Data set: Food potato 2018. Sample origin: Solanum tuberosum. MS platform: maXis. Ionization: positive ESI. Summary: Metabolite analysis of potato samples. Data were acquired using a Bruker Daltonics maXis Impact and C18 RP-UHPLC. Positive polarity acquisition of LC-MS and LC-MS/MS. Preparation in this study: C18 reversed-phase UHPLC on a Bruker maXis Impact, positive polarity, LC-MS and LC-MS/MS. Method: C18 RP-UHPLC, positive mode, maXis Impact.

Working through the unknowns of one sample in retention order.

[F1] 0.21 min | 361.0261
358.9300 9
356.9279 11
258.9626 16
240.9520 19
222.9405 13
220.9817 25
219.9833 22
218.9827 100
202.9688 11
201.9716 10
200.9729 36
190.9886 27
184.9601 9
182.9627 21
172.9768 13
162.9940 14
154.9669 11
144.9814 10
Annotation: Reads as inorganic or metal-containing ion.

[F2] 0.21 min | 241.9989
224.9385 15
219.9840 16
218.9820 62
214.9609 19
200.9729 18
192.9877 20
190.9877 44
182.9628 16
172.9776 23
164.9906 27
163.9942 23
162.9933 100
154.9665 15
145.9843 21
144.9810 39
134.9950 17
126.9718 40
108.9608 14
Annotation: Reads as inorganic or metal-containing ion.

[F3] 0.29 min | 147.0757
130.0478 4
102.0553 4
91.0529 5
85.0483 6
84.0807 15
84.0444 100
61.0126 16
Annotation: [M+H]+ of C5H10N2O3, probably Glutamine, NC(=O)CCC(N)C(=O)O. Likely class: Carboxylic acids and derivatives.
Peaks: 84.0444 = C4H6NO+ (loss of CH5NO2); 102.0553 = C4H8NO2+ (loss of CH3NO)
Possible structures for C5H10N2O3 [M+H]+ (probability): Glutamine, NC(=O)CCC(N)C(=O)O 84%; not listed 16%

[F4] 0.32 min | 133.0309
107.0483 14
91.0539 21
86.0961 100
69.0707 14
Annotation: By mass alone: 69.0707 C5H9+.

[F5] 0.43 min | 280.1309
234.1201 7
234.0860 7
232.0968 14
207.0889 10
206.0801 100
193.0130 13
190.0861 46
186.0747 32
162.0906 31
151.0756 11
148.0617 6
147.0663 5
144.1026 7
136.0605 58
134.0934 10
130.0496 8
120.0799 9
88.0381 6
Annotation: By mass alone: 130.0496 C5H8NO3+, 120.0799 C8H10N+, 88.0381 C3H6NO2+.

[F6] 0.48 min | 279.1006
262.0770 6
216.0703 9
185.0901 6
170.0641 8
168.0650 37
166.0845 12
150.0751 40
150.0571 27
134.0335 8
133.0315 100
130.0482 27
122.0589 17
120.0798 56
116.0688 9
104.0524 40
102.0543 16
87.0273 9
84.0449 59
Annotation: [M+H]+ of C10H18N2O5S, probably gamma-Glutamylmethionine, CSCCC(NC(=O)CCC(N)C(=O)O)C(=O)O. Likely class: Carboxylic acids and derivatives.
Peaks: 84.0449 = C4H6NO+; 102.0543 = C4H8NO2+; 104.0524 = C4H10NS+; 116.0688 = C5H10NO2+; 120.0798 = C8H10N+; 122.0589 = C7H8NO+; 130.0482 = C5H8NO3+; 133.0315 = C5H9O2S+; 150.0571 = C5H12NO2S+; 150.0751 = C5H12NO4+; 166.0845 = C9H12NO2+; 168.0650 = C8H10NO3+; 185.0901 = C8H13N2O3+ (loss of C2H6O2S)
Possible structures for C10H18N2O5S [M+H]+ (probability): gamma-Glutamylmethionine, CSCCC(NC(=O)CCC(N)C(=O)O)C(=O)O 76%; not listed 24%

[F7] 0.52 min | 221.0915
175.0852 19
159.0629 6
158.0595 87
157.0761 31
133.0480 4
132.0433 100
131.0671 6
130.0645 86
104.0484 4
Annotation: Tentatively Oxindolylalanine, NC(CC1C(=O)Nc2ccccc21)C(=O)O (C11H12N2O3, [M+H]+).
Peaks: 104.0484 = C7H6N+; 130.0645 = C9H8N+ (loss of C2H5NO3); 132.0433 = C8H6NO+ (loss of C3H7NO2); 157.0761 = C10H9N2+ (loss of CH2O2 + H2O); 158.0595 = C10H8NO+ (loss of CH5NO2); 175.0852 = C10H11N2O+ (loss of CH2O2)
Possible structures for C11H12N2O3 [M+H]+ (probability): Oxindolylalanine, NC(CC1C(=O)Nc2ccccc21)C(=O)O 56%; 2-amino-3-(3-hydroxyindol-3-yl)propanoic acid, NC(CC1(O)C=Nc2ccccc21)C(=O)O 3%; NC1CC2(O)C(O)c3ccccc3N2C1=O (in silico) 3%; not listed 38%

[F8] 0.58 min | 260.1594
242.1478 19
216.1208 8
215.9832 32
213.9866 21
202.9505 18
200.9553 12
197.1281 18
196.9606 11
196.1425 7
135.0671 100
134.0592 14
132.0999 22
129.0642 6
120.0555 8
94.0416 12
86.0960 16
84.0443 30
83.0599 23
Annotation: Neutral losses: H2O to 242.1478. By mass alone: 86.0960 C5H12N+, 84.0443 C4H6NO+, 83.0599 C4H7N2+. Commonly read as 86.0960 (leucine or isoleucine immonium), 84.0443 (glutamate or glutamine fragment), though other structures fit.

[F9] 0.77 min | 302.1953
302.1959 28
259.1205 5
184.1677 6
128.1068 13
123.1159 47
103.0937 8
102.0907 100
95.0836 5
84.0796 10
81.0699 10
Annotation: Tentatively CC1(C)CC(OC(=O)CCC(=O)O)CC(C)(C)N1CCO (C15H27NO5, [M+H]+).
Peaks: 81.0699 = C6H9+; 84.0796 = C5H10N+; 102.0907 = C5H12NO+; 123.1159 = C9H15+; 128.1068 = C7H14NO+; 184.1677 = C11H22NO+; 302.1959 = C15H28NO5+ (precursor)
Possible structures for C15H27NO5 [M+H]+ (probability): CC1(C)CC(OC(=O)CCC(=O)O)CC(C)(C)N1CCO 66%; CC1(C)CC(O)CC(C)(C)N1CCOC(=O)CCC(=O)O 5%; CCON1C(C)(C)CC(OC(=O)CCC(=O)O)CC1(C)C 4%; CC(O)N1C(C)(C)CC(OC(=O)CCC(=O)O)CC1(C)C 3%; not listed 22%

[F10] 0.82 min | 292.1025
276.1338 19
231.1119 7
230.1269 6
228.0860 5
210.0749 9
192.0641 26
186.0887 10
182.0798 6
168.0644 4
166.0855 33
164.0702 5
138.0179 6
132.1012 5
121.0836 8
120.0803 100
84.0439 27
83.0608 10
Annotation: Likely formula C11H17NO8 ([M+H]+, ion C11H18NO8+). Likely class: Carboxylic acids and derivatives. A better scan would help confirm this.
Peaks: 84.0439 = C4H6NO+; 120.0803 = C8H10N+; 132.1012 = C6H14NO2+; 138.0179 = C6H4NO3+; 164.0702 = C9H10NO2+; 166.0855 = C9H12NO2+; 168.0644 = C8H10NO3+; 182.0798 = C9H12NO3+; 192.0641 = C10H10NO3+; 210.0749 = C10H12NO4+ (loss of CH6O4); 228.0860 = C10H14NO5+ (loss of CH2O2 + H2O)
Possible structures for C11H17NO8 [M+H]+ (probability): CC(C)C(NC(=O)CC(O)(CC(=O)O)C(=O)O)C(=O)O (in silico) 9%; CC(C)C(NC(=O)C(O)(CC(=O)O)CC(=O)O)C(=O)O (in silico) 7%; not listed 84%

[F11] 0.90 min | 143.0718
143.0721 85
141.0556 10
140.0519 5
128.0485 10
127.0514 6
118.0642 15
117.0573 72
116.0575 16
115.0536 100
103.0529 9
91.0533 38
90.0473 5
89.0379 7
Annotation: By mass alone: 128.0485 C9H6N+, 115.0536 C9H7+, 89.0379 C7H5+.

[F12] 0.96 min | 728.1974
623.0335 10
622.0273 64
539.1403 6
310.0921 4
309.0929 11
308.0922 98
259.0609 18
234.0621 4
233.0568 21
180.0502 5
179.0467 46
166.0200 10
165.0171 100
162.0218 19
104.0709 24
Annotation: Likely formula C30H37N3O16S ([M+H]+, ion C30H38N3O16S+). Likely class: Carboxylic acids and derivatives.
Peaks: 104.0709 = C4H10NO2+; 162.0218 = C5H8NO3S+; 165.0171 = C8H5O4+; 179.0467 = C5H11N2O3S+

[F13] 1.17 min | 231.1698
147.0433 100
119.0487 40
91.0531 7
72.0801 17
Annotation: The ion is C11H23N2O3+. A better scan would help confirm this. Some main peaks are unassigned, so the spectrum may be mixed.

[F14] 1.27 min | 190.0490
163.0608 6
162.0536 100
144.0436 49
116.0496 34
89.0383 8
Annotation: [M+H]+ of C10H7NO3, probably Kynurenic acid, O=C(O)c1cc(=O)c2ccccc2[nH]1. Likely class: Quinolines and derivatives.
Peaks: 89.0383 = C7H5+; 116.0496 = C8H6N+ (loss of C2H2O3); 144.0436 = C9H6NO+ (loss of CH2O2); 162.0536 = C9H8NO2+ (loss of CO)
Possible structures for C10H7NO3 [M+H]+ (probability): Kynurenic acid, O=C(O)c1cc(=O)c2ccccc2[nH]1 79%; 8-hydroxy-2-quinolinecarboxylic acid, O=C(O)c1ccc2cccc(O)c2n1 5%; not listed 16%

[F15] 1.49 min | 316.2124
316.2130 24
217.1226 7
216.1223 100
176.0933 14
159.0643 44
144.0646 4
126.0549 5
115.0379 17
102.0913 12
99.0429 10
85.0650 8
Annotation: Tentatively COC(=O)CCC(=O)OCCN1C(C)(C)CC(O)CC1(C)C (C16H29NO5, [M+H]+).
Peaks: 85.0650 = C5H9O+; 99.0429 = C5H7O2+; 102.0913 = C5H12NO+; 115.0379 = C5H7O3+; 126.0549 = C6H8NO2+; 144.0646 = C6H10NO3+; 159.0643 = C7H11O4+; 216.1223 = C10H18NO4+; 217.1226 = C14H17O2+ (loss of C2H13NO3); 316.2130 = C16H30NO5+ (precursor)
Possible structures for C16H29NO5 [M+H]+ (probability): COC(=O)CCC(=O)OCCN1C(C)(C)CC(O)CC1(C)C 64%; C=C(CC(=O)OC)OOCCN1C(C)(C)CC(O)CC1(C)C 6%; COC(=O)CCC(=O)OCCN1C(C)(C)CCC(O)C1(C)C 3%; not listed 27%
